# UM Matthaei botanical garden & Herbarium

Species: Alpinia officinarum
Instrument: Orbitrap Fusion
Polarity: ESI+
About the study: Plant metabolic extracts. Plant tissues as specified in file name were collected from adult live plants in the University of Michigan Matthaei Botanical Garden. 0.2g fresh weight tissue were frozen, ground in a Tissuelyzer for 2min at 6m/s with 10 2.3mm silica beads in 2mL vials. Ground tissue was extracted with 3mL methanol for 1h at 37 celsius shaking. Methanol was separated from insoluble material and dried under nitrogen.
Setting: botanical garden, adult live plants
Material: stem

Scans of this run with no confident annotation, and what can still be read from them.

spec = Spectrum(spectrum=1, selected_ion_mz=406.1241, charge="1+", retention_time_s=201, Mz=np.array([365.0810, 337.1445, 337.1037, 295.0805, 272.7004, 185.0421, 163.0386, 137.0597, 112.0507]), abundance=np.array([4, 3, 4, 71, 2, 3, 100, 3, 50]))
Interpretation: Best ion formula, uncertain: C18H20N3O8+. Likely class: Pyrimidine nucleosides.
Assigned peaks: 112.0507 C4H6N3O+; 163.0386 C9H7O3+; 295.0805 C14H15O7+; 337.1037 C15H17N2O7+ (loss of C3H3NO)

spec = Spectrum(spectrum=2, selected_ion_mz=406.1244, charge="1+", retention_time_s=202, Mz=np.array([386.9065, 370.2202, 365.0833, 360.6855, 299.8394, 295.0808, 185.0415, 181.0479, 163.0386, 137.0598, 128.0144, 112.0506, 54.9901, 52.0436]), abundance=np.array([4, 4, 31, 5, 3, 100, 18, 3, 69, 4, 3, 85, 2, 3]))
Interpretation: Best ion formula, uncertain: C18H20N3O8+. Likely class: Pyrimidine nucleosides.
Assigned peaks: 112.0506 C4H6N3O+; 163.0386 C9H7O3+; 295.0808 C14H15O7+

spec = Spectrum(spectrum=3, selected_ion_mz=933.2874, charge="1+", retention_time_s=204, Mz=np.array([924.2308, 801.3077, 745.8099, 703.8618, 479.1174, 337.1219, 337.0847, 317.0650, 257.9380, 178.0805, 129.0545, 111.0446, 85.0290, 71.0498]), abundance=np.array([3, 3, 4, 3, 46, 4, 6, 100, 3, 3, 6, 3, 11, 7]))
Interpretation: Ion C40H53O25+, likely [M+H]+ of C40H52O25; structure open. Likely class: Flavonoids.
Assigned peaks: 71.0498 C4H7O+; 85.0290 C4H5O2+; 129.0545 C6H9O3+; 317.0650 C16H13O7+; 337.0847 C23H13O3+; 479.1174 C22H23O12+
Chance of each structure for C40H52O25 [M+H]+: COc1cc(-c2oc3cc(OC4OC(CO)C(O)C(O)C4O)cc(O)c3c(=O)c2OC2OC(COC3OC(C)C(O)C(O)C3O)C(O)C(O)C2OC2OC(C)C(O)C(O)C2O)ccc1O 0.18; none of these 0.82

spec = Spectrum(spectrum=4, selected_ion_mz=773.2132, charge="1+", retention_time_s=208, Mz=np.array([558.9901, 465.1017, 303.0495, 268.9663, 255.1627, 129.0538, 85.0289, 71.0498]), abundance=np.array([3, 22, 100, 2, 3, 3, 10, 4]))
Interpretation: Ion C33H41O21+, likely [M+H]+ of C33H40O21; structure open. Likely class: Flavonoids.
Assigned peaks: 85.0289 C4H5O2+; 303.0495 C15H11O7+; 465.1017 C21H21O12+
Chance of each structure for C33H40O21 [M+H]+: CC1OC(OC2C(Oc3c(-c4ccc(O)c(O)c4)oc4cc(OC5OC(CO)C(O)C(O)C5O)cc(O)c4c3=O)OC(CO)C(O)C2O)C(O)C(O)C1O 0.08; CC1OC(OCC2OC(Oc3c(-c4ccc(O)cc4)oc4cc(O)c(OC5OC(CO)C(O)C(O)C5O)c(O)c4c3=O)C(O)C(O)C2O)C(O)C(O)C1O 0.04; CC1OC(OCC2OC(Oc3cc(O)c4c(=O)c(OC5OC(CO)C(O)C(O)C5O)c(-c5ccc(O)c(O)c5)oc4c3)C(O)C(O)C2O)C(O)C(O)C1O 0.03; none of these 0.85

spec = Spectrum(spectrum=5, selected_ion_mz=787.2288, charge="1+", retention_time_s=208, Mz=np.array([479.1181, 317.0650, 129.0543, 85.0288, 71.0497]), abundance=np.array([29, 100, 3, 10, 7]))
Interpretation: [M+H]+ of C34H42O21; a weak lead is COc1cc(-c2oc3cc(OC4OC(COC5OC(C)C(O)C(O)C5O)C(O)C(O)C4O)cc(O)c3c(=O)c2OC2OC(CO)C(O)C(O)C2O)ccc1O or something close to it. Likely class: Flavonoids.
Assigned peaks: 71.0497 C4H7O+; 85.0288 C4H5O2+; 317.0650 C16H13O7+; 479.1181 C22H23O12+
Chance of each structure for C34H42O21 [M+H]+: COc1cc(-c2oc3cc(OC4OC(CO)C(O)C(O)C4O)cc(O)c3c(=O)c2OC2OC(COC3OC(C)C(O)C(O)C3O)C(O)C(O)C2O)ccc1O 0.12; COc1cc(-c2oc3cc(OC4OC(CO)C(O)C(O)C4O)cc(O)c3c(=O)c2OC2OC(CO)C(O)C(O)C2OC2OC(C)C(O)C(O)C2O)ccc1O 0.06; COc1cc(-c2oc3cc(OC4OC(COC5OC(C)C(O)C(O)C5O)C(O)C(O)C4O)cc(O)c3c(=O)c2OC2OC(CO)C(O)C(O)C2O)ccc1O 0.05; COc1ccc(-c2oc3cc(OC4OC(CO)C(O)C(O)C4O)cc(O)c3c(=O)c2OC2OC(COC3OC(C)C(O)C(O)C3O)C(O)C(O)C2O)cc1O 0.05; none of these 0.72

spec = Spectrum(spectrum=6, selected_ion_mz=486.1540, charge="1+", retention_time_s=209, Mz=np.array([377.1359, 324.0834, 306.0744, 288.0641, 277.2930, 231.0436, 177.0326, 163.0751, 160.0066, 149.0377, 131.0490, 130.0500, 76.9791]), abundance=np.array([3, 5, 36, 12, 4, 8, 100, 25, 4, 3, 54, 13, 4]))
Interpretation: By mass alone: 130.0500 C5H8NO3+. Tentative formulas, best first: C20H28N3O9S+, score 0.14. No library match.

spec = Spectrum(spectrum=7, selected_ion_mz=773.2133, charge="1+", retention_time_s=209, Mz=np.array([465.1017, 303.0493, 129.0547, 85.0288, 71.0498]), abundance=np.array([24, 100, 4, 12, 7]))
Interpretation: Ion C33H41O21+, likely [M+H]+ of C33H40O21; structure open. Likely class: Flavonoids.
Assigned peaks: 71.0498 C4H7O+; 85.0288 C4H5O2+; 303.0493 C15H11O7+; 465.1017 C21H21O12+
Chance of each structure for C33H40O21 [M+H]+: CC1OC(OC2C(Oc3c(-c4ccc(O)c(O)c4)oc4cc(OC5OC(CO)C(O)C(O)C5O)cc(O)c4c3=O)OC(CO)C(O)C2O)C(O)C(O)C1O 0.08; CC1OC(OCC2OC(Oc3c(-c4ccc(O)cc4)oc4cc(O)c(OC5OC(CO)C(O)C(O)C5O)c(O)c4c3=O)C(O)C(O)C2O)C(O)C(O)C1O 0.04; CC1OC(OCC2OC(Oc3cc(O)c4c(=O)c(OC5OC(CO)C(O)C(O)C5O)c(-c5ccc(O)c(O)c5)oc4c3)C(O)C(O)C2O)C(O)C(O)C1O 0.03; none of these 0.85

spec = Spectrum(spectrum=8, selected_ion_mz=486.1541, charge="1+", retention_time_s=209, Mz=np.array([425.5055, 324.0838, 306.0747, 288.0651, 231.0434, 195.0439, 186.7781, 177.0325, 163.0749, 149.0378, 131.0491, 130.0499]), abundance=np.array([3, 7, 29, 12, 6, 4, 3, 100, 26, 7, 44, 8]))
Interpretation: By mass alone: 130.0499 C5H8NO3+. Tentative formulas, best first: C20H28N3O9S+, score 0.10. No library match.

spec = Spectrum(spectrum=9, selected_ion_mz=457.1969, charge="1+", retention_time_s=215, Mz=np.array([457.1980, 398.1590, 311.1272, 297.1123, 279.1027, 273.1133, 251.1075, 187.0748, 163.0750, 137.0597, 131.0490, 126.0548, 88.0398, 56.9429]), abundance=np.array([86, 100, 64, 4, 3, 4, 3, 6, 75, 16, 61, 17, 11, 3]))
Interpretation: Ion C24H29N2O7+, likely [M+H]+ of C24H28N2O7; structure open. This scan alone may not settle the call.
Assigned peaks: 88.0398 C3H6NO2+; 126.0548 C6H8NO2+; 131.0490 C9H7O+; 137.0597 C8H9O2+; 163.0750 C10H11O2+; 187.0748 C12H11O2+; 273.1133 C16H17O4+; 297.1123 C18H17O4+; 311.1272 C19H19O4+; 398.1590 C22H24NO6+ (loss of C2H5NO); 457.1980 precursor

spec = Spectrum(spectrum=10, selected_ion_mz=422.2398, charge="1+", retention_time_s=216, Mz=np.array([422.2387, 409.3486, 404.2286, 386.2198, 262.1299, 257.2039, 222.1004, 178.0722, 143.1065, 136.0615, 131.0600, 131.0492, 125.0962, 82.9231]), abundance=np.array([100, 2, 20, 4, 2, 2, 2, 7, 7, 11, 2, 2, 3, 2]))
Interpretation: Ion C20H32N5O5+, likely [M+H]+ of C20H31N5O5; structure open.
Assigned peaks: 125.0962 C8H13O+; 131.0492 C9H7O+; 131.0600 C8H7N2+; 136.0615 C5H6N5+; 143.1065 C8H15O2+; 178.0722 C7H8N5O+; 262.1299 C12H16N5O2+; 386.2198 C20H28N5O3+ (loss of 2 H2O); 404.2286 C20H30N5O4+ (loss of H2O); 422.2387 precursor

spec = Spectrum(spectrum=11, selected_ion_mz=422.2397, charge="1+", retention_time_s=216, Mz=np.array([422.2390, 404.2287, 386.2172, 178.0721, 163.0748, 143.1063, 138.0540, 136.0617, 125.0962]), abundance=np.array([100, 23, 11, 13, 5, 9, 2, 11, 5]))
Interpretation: Ion C20H32N5O5+, likely [M+H]+ of C20H31N5O5; structure open.
Assigned peaks: 125.0962 C8H13O+; 136.0617 C5H6N5+; 143.1063 C8H15O2+; 163.0748 C10H11O2+; 178.0721 C7H8N5O+; 386.2172 C20H28N5O3+ (loss of 2 H2O); 404.2287 C20H30N5O4+ (loss of H2O); 422.2390 precursor

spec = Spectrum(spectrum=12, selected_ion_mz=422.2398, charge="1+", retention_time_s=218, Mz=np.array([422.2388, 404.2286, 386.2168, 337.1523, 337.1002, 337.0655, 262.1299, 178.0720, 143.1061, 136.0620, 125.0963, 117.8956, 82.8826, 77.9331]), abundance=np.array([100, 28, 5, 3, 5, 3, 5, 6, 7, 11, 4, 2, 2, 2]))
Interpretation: Ion C20H32N5O5+, likely [M+H]+ of C20H31N5O5; structure open.
Assigned peaks: 125.0963 C8H13O+; 136.0620 C5H6N5+; 143.1061 C8H15O2+; 178.0720 C7H8N5O+; 262.1299 C12H16N5O2+; 404.2286 C20H30N5O4+ (loss of H2O); 422.2388 precursor

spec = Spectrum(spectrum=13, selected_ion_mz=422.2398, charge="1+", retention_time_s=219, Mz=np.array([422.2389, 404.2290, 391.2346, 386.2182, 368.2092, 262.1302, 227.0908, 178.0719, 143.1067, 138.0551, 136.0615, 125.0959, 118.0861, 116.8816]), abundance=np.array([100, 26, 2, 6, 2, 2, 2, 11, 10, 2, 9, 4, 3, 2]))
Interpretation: Ion C20H32N5O5+, likely [M+H]+ of C20H31N5O5; structure open.
Assigned peaks: 118.0861 C5H12NO2+; 125.0959 C8H13O+; 136.0615 C5H6N5+; 138.0551 C7H8NO2+; 143.1067 C8H15O2+; 227.0908 C11H15O5+; 262.1302 C12H16N5O2+; 368.2092 C20H26N5O2+ (loss of 3 H2O); 386.2182 C20H28N5O3+ (loss of 2 H2O); 404.2290 C20H30N5O4+ (loss of H2O); 422.2389 precursor

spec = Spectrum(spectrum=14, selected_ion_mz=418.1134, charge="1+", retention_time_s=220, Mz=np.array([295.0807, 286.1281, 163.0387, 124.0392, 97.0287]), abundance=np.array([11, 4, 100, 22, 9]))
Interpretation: By mass alone: 124.0392 C6H6NO2+, 97.0287 C5H5O2+. Formula: undetermined. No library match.

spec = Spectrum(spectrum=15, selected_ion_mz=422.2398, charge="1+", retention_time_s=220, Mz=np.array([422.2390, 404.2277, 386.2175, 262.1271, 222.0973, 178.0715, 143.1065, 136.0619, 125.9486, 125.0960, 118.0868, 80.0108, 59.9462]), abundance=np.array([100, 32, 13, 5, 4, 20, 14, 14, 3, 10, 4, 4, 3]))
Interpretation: Ion C20H32N5O5+, likely [M+H]+ of C20H31N5O5; structure open.
Assigned peaks: 118.0868 C5H12NO2+; 125.0960 C8H13O+; 136.0619 C5H6N5+; 143.1065 C8H15O2+; 386.2175 C20H28N5O3+ (loss of 2 H2O); 404.2277 C20H30N5O4+ (loss of H2O); 422.2390 precursor

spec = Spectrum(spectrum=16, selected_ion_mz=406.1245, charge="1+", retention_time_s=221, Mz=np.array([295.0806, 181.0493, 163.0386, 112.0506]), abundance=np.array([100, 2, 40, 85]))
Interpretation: Best ion formula, uncertain: C18H20N3O8+. Likely class: Pyrimidine nucleosides.
Assigned peaks: 112.0506 C4H6N3O+; 163.0386 C9H7O3+; 295.0806 C14H15O7+

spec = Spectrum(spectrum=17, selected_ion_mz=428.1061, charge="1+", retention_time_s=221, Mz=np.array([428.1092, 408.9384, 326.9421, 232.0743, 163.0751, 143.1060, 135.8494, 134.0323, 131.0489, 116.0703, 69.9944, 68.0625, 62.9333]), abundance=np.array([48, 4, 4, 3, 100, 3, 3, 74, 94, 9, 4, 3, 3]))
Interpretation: By mass alone: 116.0703 C5H10NO2+. Tentative formulas, best first: C13H23N3O11P+, score 0.13. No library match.

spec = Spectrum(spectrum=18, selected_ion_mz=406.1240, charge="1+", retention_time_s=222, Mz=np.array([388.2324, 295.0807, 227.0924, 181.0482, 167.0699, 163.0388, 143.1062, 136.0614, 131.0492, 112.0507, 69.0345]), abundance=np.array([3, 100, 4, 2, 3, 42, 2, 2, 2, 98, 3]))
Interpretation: Best ion formula, uncertain: C18H20N3O8+. Likely class: Pyrimidine nucleosides.
Assigned peaks: 112.0507 C4H6N3O+; 163.0388 C9H7O3+; 295.0807 C14H15O7+

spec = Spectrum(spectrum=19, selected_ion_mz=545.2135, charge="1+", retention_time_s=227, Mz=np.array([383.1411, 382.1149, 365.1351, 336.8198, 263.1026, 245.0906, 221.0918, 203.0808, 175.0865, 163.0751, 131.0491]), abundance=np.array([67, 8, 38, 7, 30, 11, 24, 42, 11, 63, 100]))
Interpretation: Ion C27H33N2O10+, likely [M+H]+ of C27H32N2O10; structure open.
Assigned peaks: 131.0491 C9H7O+; 163.0751 C10H11O2+; 175.0865 C10H11N2O+; 203.0808 C11H11N2O2+; 221.0918 C11H13N2O3+; 263.1026 C13H15N2O4+; 365.1351 C17H21N2O7+

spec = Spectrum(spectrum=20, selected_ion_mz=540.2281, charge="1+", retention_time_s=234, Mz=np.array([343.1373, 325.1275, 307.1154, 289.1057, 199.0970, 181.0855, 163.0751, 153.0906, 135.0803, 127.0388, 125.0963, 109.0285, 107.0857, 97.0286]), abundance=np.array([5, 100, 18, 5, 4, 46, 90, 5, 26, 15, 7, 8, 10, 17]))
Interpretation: Ion C22H38NO14+, likely [M+NH4]+ of C22H34O14; structure open.
Assigned peaks: 97.0286 C5H5O2+; 107.0857 C8H11+; 109.0285 C6H5O2+; 125.0963 C8H13O+; 127.0388 C6H7O3+; 135.0803 C9H11O+; 153.0906 C9H13O2+; 163.0751 C10H11O2+; 181.0855 C10H13O3+

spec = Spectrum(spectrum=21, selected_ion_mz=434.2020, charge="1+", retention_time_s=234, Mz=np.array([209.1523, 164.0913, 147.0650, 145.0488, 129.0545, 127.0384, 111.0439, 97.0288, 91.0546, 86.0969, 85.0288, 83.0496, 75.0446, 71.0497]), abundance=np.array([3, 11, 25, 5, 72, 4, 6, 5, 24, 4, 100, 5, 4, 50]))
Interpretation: [M+NH4]+ of C19H28O10; a weak lead is CC1OC(OC2C(OCc3ccccc3)OC(CO)C(O)C2O)C(O)C(O)C1O or something close to it. Likely class: Organooxygen compounds.
Assigned peaks: 71.0497 C4H7O+; 83.0496 C5H7O+; 85.0288 C4H5O2+; 91.0546 C7H7+; 97.0288 C5H5O2+; 111.0439 C6H7O2+; 127.0384 C6H7O3+; 129.0545 C6H9O3+; 145.0488 C6H9O4+; 147.0650 C6H11O4+; 164.0913 C6H14NO4+
Chance of each structure for C19H28O10 [M+NH4]+: hydrangeifolin I, CC1OC(OCC2OC(OCc3ccccc3)C(O)C(O)C2O)C(O)C(O)C1O 0.15; CC1OC(OC2C(OCc3ccccc3)OC(CO)C(O)C2O)C(O)C(O)C1O 0.12; none of these 0.73

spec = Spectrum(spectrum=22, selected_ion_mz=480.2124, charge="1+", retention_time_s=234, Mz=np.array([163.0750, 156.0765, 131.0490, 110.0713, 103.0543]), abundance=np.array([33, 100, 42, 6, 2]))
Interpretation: Tentative formulas, best first: C26H30N3O6+, score 0.52. If right, neutral C26H29N3O6, [M+H]+. Under C26H30N3O6+: peaks explained: 163.0750 C10H11O2+, 156.0765 C6H10N3O2+, 131.0490 C9H7O+, 110.0713 C5H8N3+. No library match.

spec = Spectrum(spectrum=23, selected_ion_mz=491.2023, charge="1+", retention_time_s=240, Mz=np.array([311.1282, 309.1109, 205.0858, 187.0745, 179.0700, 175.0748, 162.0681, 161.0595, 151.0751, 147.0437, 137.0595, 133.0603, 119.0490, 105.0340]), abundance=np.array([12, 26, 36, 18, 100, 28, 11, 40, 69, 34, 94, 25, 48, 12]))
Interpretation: Tentative formulas, best first: C24H31N2O9+, score 0.36. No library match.

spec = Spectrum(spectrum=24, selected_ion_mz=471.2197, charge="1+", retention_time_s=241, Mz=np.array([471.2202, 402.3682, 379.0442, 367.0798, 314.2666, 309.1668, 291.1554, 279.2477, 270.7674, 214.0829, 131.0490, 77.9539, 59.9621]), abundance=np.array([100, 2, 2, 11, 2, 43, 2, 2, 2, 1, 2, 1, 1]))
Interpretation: Best ion formula, uncertain: C21H36NaO10+. Another ion of the same compound would help confirm this.
Assigned peaks: 131.0490 C9H7O+; 309.1668 C15H26NaO5+; 471.2202 precursor

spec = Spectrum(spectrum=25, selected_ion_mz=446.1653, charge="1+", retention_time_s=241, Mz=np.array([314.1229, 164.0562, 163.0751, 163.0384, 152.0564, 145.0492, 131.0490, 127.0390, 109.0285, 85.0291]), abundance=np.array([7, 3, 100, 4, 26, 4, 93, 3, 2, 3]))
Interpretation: Ion C20H24N5O7+, likely [M+H]+ of C20H23N5O7; structure open.
Assigned peaks: 131.0490 C9H7O+; 152.0564 C5H6N5O+; 163.0751 C10H11O2+; 314.1229 C14H20NO7+
Chance of each structure for C20H23N5O7 [M+H]+: COc1cc(C=CCNc2nc3c(ncn3C3OC(CO)C(O)C3O)c(=O)[nH]2)ccc1O (in silico) 0.16; none of these 0.84

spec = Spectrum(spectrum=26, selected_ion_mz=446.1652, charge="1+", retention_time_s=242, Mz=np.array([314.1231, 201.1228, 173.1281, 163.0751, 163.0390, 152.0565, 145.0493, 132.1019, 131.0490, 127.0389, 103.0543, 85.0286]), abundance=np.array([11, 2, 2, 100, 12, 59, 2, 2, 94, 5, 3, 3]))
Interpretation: Ion C20H24N5O7+, likely [M+H]+ of C20H23N5O7; structure open.
Assigned peaks: 127.0389 C6H7O3+; 131.0490 C9H7O+; 152.0565 C5H6N5O+; 163.0390 C9H7O3+; 163.0751 C10H11O2+; 314.1231 C14H20NO7+
Chance of each structure for C20H23N5O7 [M+H]+: COc1cc(C=CCNc2nc3c(ncn3C3OC(CO)C(O)C3O)c(=O)[nH]2)ccc1O (in silico) 0.16; none of these 0.84

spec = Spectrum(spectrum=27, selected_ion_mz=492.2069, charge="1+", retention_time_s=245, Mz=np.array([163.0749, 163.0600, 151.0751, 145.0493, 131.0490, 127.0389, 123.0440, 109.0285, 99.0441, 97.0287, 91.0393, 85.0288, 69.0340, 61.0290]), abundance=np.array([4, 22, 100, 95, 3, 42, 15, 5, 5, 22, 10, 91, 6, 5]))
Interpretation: [M+NH4]+ of C21H30O12; probably C=CCc1ccc(OC2OC(COC3OC(CO)C(O)C(O)C3O)C(O)C(O)C2O)c(O)c1 or a near isomer. Likely class: Organooxygen compounds.
Assigned peaks: 61.0290 C2H5O2+; 69.0340 C4H5O+; 85.0288 C4H5O2+; 91.0393 C3H7O3+; 97.0287 C5H5O2+; 99.0441 C5H7O2+; 109.0285 C6H5O2+; 123.0440 C7H7O2+; 127.0389 C6H7O3+; 145.0493 C6H9O4+; 151.0751 C9H11O2+; 163.0600 C6H11O5+

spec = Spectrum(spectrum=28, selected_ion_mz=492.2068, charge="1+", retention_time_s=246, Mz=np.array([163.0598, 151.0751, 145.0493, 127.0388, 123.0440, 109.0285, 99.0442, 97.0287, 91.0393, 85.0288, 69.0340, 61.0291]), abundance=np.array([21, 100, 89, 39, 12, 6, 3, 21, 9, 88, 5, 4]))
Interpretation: [M+NH4]+ of C21H30O12; probably C=CCc1ccc(OC2OC(COC3OC(CO)C(O)C(O)C3O)C(O)C(O)C2O)c(O)c1 or a near isomer. Likely class: Organooxygen compounds.
Assigned peaks: 61.0291 C2H5O2+; 69.0340 C4H5O+; 85.0288 C4H5O2+; 91.0393 C3H7O3+; 97.0287 C5H5O2+; 109.0285 C6H5O2+; 123.0440 C7H7O2+; 127.0388 C6H7O3+; 145.0493 C6H9O4+; 151.0751 C9H11O2+; 163.0598 C6H11O5+

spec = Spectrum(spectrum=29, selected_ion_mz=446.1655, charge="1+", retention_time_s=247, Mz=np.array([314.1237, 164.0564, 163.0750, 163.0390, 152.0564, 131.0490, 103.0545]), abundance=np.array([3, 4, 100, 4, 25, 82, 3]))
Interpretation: Ion C20H24N5O7+, likely [M+H]+ of C20H23N5O7; structure open.
Assigned peaks: 131.0490 C9H7O+; 152.0564 C5H6N5O+; 163.0750 C10H11O2+
Chance of each structure for C20H23N5O7 [M+H]+: COc1cc(C=CCNc2nc3c(ncn3C3OC(CO)C(O)C3O)c(=O)[nH]2)ccc1O (in silico) 0.16; none of these 0.84
